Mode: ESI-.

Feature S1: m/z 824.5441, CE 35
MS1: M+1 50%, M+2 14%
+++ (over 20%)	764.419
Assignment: Best ion formula, uncertain: C45H79NO10P-. This scan alone may not settle the call. Much of the strong signal is not assigned to this ion. Retention time: 79.2 min.

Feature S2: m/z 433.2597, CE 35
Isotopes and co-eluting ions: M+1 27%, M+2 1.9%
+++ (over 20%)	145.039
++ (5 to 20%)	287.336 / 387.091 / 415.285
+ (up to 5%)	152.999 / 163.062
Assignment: Best ion formula, uncertain: C25H37O6-. This scan alone may not settle the call. Much of the strong signal is not assigned to this ion. Retention time: 79.2 min.

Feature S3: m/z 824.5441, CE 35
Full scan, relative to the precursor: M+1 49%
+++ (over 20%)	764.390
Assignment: Best ion formula, uncertain: C45H79NO10P-. This scan alone may not settle the call. Much of the strong signal is not assigned to this ion. Retention time: 79.3 min.

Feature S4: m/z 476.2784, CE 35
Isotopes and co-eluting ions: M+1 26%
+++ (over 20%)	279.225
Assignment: A weak lead: LPE 18:2, C23H44NO7P, [M-H]-. Estimated probability 0.59. Retention time: 79.5 min.

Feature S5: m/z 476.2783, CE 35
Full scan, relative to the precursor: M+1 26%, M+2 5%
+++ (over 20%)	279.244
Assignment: Best ion formula, uncertain: C23H43NO7P-. This scan alone may not settle the call. Retention time: 79.6 min.

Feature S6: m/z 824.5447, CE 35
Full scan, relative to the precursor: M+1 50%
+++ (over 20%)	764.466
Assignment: A weak lead: PE 38:5, C43H76NO8P, [M+CH3COO]-. This scan alone may not settle the call. Estimated probability 0.67. Retention time: 79.6 min.

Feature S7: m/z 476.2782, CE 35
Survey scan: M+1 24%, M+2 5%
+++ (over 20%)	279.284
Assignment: Best ion formula, uncertain: C23H43NO7P-. This scan alone may not settle the call. Retention time: 79.7 min.

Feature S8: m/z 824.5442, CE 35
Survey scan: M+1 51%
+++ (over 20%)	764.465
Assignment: A weak lead: PE 38:5, C43H76NO8P, [M+CH3COO]-. This scan alone may not settle the call. Estimated probability 0.67. Retention time: 79.7 min.

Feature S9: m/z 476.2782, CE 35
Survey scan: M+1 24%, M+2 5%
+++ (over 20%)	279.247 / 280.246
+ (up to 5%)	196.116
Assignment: Probably LPE 18:2, C23H44NO7P, as [M-H]-. Estimated probability 0.72. Retention time: 79.7 min.

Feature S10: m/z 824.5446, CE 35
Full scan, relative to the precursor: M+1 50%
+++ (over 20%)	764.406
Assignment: Best ion formula, uncertain: C45H79NO10P-. This scan alone may not settle the call. Much of the strong signal is not assigned to this ion. Retention time: 79.8 min.

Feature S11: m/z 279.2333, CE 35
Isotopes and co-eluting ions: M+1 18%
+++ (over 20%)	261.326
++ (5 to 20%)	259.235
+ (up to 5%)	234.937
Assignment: Best ion formula, uncertain: C18H31O2-. This scan alone may not settle the call. Much of the strong signal is not assigned to this ion. Retention time: 79.8 min.

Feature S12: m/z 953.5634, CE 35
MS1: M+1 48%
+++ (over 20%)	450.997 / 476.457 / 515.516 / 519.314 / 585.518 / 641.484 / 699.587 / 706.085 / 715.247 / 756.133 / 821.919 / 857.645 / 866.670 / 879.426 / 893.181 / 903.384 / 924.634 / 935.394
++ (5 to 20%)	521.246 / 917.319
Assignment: Best ion formula, uncertain: C46H87N2O14P2-. Another ion of the same compound would help confirm this. Much of the strong signal is not assigned to this ion. Retention time: 79.8 min.

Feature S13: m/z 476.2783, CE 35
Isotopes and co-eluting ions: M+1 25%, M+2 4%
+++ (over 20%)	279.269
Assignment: Probably LPE 18:2, C23H44NO7P, as [M-H]-. This scan alone may not settle the call. Estimated probability 0.70. Retention time: 80.0 min.

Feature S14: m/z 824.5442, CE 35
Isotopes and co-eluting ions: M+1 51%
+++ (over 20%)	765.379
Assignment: Best ion formula, uncertain: C45H79NO10P-. Much of the strong signal is not assigned to this ion. Retention time: 80.0 min.

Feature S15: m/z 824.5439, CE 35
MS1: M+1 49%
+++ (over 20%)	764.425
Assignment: Best ion formula, uncertain: C45H79NO10P-. This scan alone may not settle the call. Much of the strong signal is not assigned to this ion. Retention time: 80.1 min.

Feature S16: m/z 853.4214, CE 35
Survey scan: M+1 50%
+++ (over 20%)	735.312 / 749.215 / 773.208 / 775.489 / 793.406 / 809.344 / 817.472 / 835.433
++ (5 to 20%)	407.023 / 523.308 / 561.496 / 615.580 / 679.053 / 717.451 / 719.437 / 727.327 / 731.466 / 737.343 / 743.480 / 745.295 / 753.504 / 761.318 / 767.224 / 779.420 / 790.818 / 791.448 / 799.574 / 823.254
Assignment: Best ion formula, uncertain: C43H65O17-. Much of the strong signal is not assigned to this ion. Retention time: 80.1 min.

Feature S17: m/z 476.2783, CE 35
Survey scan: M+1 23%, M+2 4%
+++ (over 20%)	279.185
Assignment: Probably LPE 18:2, C23H44NO7P, as [M-H]-. This scan alone may not settle the call. Estimated probability 0.70. Retention time: 80.2 min.

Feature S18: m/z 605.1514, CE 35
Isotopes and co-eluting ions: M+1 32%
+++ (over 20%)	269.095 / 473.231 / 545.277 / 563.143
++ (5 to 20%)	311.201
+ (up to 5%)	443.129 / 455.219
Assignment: Best ion formula, uncertain: C28H29O15-. Retention time: 80.4 min.

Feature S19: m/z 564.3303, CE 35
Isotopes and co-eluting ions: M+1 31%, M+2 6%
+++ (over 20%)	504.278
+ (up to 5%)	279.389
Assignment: Best ion formula, uncertain: C27H51NO9P-. This scan alone may not settle the call. Much of the strong signal is not assigned to this ion. Retention time: 80.5 min.

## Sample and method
Listed for the study as a whole: Petroselinum crispum, blank sample
Acquired on: LTQ-FT (Thermo Fisher Scientific)
This injection: organism: Petroselinum crispum; cultivar: Paramount; tissue: shoot
Study: LC-MS analysis of parsley
